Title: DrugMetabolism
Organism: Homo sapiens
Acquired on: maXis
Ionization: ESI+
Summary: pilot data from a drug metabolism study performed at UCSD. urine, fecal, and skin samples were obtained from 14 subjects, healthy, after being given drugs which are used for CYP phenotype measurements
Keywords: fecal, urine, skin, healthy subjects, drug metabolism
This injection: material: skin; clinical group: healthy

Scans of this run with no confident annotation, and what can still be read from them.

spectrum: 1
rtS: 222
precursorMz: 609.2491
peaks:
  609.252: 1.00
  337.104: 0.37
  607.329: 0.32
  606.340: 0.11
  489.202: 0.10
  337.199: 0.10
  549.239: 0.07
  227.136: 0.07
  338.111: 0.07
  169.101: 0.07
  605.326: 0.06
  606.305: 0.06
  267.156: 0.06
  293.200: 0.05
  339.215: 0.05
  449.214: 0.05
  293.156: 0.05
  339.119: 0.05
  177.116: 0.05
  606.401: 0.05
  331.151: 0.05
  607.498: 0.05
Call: Tentative composition C28H42NaO13+. A better scan would help confirm this.

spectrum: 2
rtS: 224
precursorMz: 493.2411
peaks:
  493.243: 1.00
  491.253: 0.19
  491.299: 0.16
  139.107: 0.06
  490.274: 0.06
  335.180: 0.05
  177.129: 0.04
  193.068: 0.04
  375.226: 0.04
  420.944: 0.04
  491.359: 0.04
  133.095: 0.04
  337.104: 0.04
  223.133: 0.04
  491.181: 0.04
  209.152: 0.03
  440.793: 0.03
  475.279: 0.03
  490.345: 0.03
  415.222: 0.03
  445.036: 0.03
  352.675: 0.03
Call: Small ions: 133.095 C5H13N2O2+. Formula: undetermined. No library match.

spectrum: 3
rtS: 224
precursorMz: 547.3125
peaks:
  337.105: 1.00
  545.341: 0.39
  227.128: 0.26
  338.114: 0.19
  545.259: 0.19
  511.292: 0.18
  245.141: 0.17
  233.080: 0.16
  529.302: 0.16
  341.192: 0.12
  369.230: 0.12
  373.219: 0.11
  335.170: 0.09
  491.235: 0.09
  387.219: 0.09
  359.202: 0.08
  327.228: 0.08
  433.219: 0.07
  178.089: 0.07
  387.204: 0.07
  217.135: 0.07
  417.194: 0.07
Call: Mass differences fit H2O to 529.302, 2 H2O to 511.292. Formula: undetermined. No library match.

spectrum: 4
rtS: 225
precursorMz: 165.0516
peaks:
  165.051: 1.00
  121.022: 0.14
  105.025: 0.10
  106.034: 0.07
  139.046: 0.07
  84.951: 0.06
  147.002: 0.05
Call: Tentative composition C7H10NaO3+. A better scan would help confirm this.

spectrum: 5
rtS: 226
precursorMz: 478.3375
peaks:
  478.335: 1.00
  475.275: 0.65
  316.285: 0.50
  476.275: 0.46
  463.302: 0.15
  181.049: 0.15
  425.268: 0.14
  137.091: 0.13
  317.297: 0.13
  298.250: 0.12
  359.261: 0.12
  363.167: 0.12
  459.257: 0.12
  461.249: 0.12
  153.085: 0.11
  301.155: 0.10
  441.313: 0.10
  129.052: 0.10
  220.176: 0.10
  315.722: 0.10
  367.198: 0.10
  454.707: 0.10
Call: Tentative composition C24H48NO8+. A better scan would help confirm this.

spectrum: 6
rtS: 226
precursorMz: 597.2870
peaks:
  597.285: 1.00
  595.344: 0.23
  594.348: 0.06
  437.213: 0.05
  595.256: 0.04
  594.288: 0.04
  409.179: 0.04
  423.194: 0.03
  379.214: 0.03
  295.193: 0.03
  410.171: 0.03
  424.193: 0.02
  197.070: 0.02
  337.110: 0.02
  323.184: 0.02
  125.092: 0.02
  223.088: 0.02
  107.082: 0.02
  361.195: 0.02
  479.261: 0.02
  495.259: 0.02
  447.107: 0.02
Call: The ion is C28H46NaO12+. Another ion of the same compound would help confirm this.

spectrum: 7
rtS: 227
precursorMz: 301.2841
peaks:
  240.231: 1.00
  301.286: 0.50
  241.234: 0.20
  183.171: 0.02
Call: Likely lauramidopropyl dimethylamine oxide, CCCCCCCCCCCC(=O)NCCC[N+](C)(C)[O-] or a close isomer (C17H36N2O2, [M+H]+).
Peaks: 240.231 = C15H30NO+ (C2H7NO lost); 301.286 = precursor
Possible structures for C17H36N2O2 [M+H]+ (probability): lauramidopropyl dimethylamine oxide, CCCCCCCCCCCC(=O)NCCC[N+](C)(C)[O-] (0.76); other (0.24)

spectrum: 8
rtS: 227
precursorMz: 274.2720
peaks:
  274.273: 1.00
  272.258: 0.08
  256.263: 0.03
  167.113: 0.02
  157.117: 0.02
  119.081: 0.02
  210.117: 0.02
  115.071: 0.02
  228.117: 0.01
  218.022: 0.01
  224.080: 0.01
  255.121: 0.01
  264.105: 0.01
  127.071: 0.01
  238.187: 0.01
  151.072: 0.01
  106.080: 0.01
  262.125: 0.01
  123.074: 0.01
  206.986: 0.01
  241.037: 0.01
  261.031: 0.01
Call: Tentative composition C16H36NO2+. A better scan would help confirm this.

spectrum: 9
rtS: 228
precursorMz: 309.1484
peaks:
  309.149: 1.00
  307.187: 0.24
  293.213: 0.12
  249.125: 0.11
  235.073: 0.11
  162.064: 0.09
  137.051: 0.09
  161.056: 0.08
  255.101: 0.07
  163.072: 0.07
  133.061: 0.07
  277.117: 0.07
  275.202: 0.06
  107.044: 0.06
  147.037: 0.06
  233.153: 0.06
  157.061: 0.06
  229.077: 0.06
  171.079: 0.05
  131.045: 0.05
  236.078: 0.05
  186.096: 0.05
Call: The ion is C20H21O3+. A better scan would help confirm this.

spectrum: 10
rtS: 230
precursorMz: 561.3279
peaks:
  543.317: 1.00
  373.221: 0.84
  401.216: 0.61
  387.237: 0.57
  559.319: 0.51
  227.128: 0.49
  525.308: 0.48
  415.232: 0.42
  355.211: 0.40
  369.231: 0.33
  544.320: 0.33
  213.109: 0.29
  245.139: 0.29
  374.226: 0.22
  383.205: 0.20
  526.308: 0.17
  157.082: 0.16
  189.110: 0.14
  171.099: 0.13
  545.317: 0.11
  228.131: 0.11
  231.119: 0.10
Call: Tentative composition C28H49O11+.
Peaks: 171.099 = C9H15O3+; 189.110 = C9H17O4+; 213.109 = C11H17O4+; 227.128 = C12H19O4+; 231.119 = C11H19O5+; 245.139 = C12H21O5+; 355.211 = C19H31O6+; 373.221 = C19H33O7+ (C9H16O4 lost); 383.205 = C20H31O7+ (C8H18O4 lost); 387.237 = C20H35O7+ (C8H14O4 lost); 401.216 = C20H33O8+ (C8H16O3 lost); 415.232 = C21H35O8+ (C7H14O3 lost); 525.308 = C28H45O9+ (2 H2O lost); 543.317 = C28H47O10+ (H2O lost)

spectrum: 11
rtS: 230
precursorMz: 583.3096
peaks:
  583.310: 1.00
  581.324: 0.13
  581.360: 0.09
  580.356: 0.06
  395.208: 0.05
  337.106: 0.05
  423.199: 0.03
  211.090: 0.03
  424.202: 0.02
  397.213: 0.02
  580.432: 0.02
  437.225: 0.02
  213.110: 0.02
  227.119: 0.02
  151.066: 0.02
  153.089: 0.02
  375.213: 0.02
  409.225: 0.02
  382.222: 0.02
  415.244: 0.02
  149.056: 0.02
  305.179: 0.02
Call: Tentative composition C28H48NaO11+. Another ion of the same compound would help confirm this.

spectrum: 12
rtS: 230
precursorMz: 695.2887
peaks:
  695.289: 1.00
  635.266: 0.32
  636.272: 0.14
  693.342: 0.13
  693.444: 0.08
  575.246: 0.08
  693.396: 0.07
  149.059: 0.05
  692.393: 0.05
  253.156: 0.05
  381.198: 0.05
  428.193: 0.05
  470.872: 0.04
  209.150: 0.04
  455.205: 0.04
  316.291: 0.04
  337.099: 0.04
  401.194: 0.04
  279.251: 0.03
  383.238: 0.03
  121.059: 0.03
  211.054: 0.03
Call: Tentative composition C32H48NaO15+.
Peaks: 149.059 = C9H9O2+; 209.150 = C11H22NaO2+; 695.289 = precursor

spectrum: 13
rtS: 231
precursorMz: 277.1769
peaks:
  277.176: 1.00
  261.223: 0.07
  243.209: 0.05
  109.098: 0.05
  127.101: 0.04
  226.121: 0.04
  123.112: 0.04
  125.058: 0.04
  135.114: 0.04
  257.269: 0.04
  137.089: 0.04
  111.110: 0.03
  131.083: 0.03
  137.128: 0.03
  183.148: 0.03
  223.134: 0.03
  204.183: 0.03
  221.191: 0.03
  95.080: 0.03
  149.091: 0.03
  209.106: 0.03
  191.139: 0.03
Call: Tentative composition C15H26NaO3+. A better scan would help confirm this.

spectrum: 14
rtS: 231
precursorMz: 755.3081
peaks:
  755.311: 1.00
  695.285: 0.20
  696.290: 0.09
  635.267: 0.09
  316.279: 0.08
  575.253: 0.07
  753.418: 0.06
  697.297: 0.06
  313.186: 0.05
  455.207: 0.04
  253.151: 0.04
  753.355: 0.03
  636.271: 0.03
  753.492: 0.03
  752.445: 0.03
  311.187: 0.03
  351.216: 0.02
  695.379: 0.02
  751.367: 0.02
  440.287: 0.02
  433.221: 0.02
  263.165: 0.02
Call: Tentative composition C34H52NaO17+. A better scan would help confirm this.
Peaks: 263.165 = C16H23O3+; 311.187 = C17H27O5+; 313.186 = C13H29O8+; 695.285 = C32H48NaO15+ (C2H4O2 lost); 755.311 = precursor

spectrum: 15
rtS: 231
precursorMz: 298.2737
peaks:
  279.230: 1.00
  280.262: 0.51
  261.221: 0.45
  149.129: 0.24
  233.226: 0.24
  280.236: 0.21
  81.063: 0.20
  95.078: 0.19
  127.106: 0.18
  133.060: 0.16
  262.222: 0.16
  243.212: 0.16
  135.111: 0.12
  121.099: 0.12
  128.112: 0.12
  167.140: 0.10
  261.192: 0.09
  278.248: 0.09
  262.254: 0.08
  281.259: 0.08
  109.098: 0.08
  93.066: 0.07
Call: The ion is C18H36NO2+. Some main peaks are unassigned, so the spectrum may be mixed.

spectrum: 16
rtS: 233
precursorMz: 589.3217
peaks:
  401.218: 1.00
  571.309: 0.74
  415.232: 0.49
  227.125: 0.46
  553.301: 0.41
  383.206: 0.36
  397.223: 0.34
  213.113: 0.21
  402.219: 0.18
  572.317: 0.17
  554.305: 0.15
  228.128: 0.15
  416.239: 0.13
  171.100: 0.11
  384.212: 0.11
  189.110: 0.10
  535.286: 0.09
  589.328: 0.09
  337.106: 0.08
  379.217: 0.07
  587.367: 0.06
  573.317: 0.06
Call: Tentative composition C29H49O12+.
Peaks: 171.100 = C9H15O3+; 189.110 = C9H17O4+; 213.113 = C11H17O4+; 227.125 = C12H19O4+; 383.206 = C20H31O7+; 397.223 = C21H33O7+ (C8H16O5 lost); 401.218 = C20H33O8+ (C9H16O4 lost); 415.232 = C21H35O8+ (C8H14O4 lost); 535.286 = C29H43O9+ (3 H2O lost); 553.301 = C29H45O10+ (2 H2O lost); 571.309 = C29H47O11+ (H2O lost)

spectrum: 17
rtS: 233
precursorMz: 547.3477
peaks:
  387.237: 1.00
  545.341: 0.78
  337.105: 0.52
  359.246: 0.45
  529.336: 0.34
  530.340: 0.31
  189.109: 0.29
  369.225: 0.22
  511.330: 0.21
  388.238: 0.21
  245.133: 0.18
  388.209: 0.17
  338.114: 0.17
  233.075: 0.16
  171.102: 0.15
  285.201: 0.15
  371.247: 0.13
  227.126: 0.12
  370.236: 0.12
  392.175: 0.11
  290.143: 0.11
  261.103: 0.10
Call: Tentative composition C28H51O10+.
Peaks: 171.102 = C9H15O3+; 189.109 = C9H17O4+; 227.126 = C12H19O4+; 245.133 = C19H17+; 369.225 = C20H33O6+ (C8H18O4 lost); 387.237 = C20H35O7+ (C8H16O3 lost); 511.330 = C28H47O8+ (2 H2O lost); 529.336 = C28H49O9+ (H2O lost)

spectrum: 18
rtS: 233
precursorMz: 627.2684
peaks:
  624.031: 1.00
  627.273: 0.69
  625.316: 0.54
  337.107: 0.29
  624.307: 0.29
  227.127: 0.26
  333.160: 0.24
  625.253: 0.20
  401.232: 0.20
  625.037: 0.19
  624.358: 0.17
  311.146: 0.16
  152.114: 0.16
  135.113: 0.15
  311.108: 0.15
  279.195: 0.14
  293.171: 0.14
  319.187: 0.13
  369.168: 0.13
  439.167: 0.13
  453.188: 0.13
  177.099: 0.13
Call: Tentative composition C36H39N2O8+. Another ion of the same compound would help confirm this.

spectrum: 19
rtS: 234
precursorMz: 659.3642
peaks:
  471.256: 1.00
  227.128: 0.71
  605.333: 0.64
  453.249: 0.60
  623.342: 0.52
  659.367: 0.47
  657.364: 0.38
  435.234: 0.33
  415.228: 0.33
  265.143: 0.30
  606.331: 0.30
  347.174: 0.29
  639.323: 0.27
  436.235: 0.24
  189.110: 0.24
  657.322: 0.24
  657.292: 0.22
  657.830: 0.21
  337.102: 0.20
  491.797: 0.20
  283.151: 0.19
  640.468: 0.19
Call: Tentative composition C33H55O13+. A better scan would help confirm this.
Peaks: 189.110 = C9H17O4+; 227.128 = C12H19O4+; 265.143 = C15H21O4+; 283.151 = C15H23O5+; 347.174 = C27H23+; 415.228 = C21H35O8+; 435.234 = C24H35O7+; 453.249 = C24H37O8+; 471.256 = C24H39O9+ (C9H16O4 lost); 605.333 = C33H49O10+ (3 H2O lost); 623.342 = C33H51O11+ (2 H2O lost)

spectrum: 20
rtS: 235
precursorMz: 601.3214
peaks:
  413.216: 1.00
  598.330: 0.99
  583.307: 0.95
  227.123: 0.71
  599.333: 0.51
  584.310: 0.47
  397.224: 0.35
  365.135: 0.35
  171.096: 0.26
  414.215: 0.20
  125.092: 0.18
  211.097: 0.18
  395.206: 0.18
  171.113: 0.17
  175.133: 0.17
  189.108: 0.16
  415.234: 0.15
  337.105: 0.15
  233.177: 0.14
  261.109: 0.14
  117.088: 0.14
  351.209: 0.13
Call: Mass differences fit H2O to 583.307. Formula: undetermined. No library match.

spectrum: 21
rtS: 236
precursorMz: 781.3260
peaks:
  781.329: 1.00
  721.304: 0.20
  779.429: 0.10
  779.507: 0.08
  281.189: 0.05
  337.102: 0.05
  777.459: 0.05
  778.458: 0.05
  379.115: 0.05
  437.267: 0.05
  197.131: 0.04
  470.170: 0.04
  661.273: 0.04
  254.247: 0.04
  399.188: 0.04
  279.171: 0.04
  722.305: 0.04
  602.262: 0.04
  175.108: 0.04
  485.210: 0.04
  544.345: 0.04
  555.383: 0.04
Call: Tentative composition C36H54NaO17+. A better scan would help confirm this.
Peaks: 175.108 = C10H16NaO+; 661.273 = C30H45O16+ (C6H9NaO lost); 781.329 = precursor

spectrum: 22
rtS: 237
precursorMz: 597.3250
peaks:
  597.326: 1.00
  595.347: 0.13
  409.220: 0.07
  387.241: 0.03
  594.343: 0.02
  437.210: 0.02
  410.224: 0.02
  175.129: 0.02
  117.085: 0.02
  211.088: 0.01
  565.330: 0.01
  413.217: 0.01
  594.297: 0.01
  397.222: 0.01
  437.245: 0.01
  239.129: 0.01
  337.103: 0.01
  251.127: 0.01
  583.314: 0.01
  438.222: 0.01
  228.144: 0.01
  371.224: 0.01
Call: The ion is C29H50NaO11+. A better scan would help confirm this.
